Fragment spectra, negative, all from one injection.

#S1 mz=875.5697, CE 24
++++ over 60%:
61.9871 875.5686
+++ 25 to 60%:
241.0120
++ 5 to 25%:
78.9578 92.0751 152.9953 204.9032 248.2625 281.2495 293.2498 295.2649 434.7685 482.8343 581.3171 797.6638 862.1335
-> The ion is C46H84O13P-. This scan alone may not settle the call. Elutes at 11.6 min.

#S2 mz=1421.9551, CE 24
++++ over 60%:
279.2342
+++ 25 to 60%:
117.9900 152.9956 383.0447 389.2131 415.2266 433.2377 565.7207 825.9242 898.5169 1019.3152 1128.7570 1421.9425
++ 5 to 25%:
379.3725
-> C79H139O17P2-; most likely C79H140O17P2 as [M-H]-. No structure assigned. Confidence 0.71. Elutes at 11.6 min.
Peaks:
- 152.9956 = C3H6O5P-
- 279.2342 = C18H31O2-
- 389.2131 = C26H29O3-
- 415.2266 = C21H36O6P-
- 433.2377 = C21H38O7P-
- 1128.7570 = C65H110O11P2-•
- 1421.9425 = precursor

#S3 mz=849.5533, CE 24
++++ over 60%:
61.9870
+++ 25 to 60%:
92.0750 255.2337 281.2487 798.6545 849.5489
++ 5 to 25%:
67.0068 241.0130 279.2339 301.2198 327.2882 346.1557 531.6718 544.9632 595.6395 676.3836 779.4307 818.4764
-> Best ion formula, uncertain: C44H82O13P-. Elutes at 11.6 min.

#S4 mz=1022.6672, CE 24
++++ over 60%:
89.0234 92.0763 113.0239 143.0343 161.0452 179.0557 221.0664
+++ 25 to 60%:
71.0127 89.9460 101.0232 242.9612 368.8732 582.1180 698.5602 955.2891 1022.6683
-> C52H96NO18-; most likely C52H97NO18 as [M-H]-. No structure assigned. Elutes at 12.0 min.

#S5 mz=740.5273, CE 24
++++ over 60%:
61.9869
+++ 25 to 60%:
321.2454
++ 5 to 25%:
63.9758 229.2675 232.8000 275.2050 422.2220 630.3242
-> The ion is C41H75NO8P-. This scan alone may not settle the call. Elutes at 12.1 min.

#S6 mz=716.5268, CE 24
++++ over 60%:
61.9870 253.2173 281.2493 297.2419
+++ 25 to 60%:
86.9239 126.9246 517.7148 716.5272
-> Best ion formula, uncertain: C39H75NO8P-. Elutes at 11.6 min.

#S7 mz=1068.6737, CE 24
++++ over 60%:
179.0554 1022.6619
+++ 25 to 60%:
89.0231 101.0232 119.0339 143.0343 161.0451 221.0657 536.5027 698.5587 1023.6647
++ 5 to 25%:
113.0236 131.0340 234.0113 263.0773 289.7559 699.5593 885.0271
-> The ion is C53H98NO20-. Elutes at 12.0 min.

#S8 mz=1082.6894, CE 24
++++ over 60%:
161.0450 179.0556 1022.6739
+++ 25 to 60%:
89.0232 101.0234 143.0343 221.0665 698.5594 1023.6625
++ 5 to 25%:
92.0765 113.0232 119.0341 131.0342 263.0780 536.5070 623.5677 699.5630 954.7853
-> The ion is C54H100NO20-. Another ion of the same compound would help confirm this. Elutes at 12.0 min.

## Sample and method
Sample origin: Homo sapiens
Instrument: Thermo Q Exactive Orbitrap
Preparation in this study: Cells extracted with cold methanol (2e6 cells/mL), 30 min at -20C, clarified by centrifugation. Reversed-phase UPLC HSS T3, Q Exactive Orbitrap, top10 DDA, positive and negative modes; LipidSearch.
Material: cultured cells
Strain: THP1
Genotype: IFITM3 overexpression
Sample metadata: group: THP1 Oe-IFITM3; chromatography: Reversed phase; ACQUITY UPLC HSS T3 (150 x 2.1mm,1.8um)
Title: IFN-inducible phospholipid levels govern endosomal antiviral immunity
Repository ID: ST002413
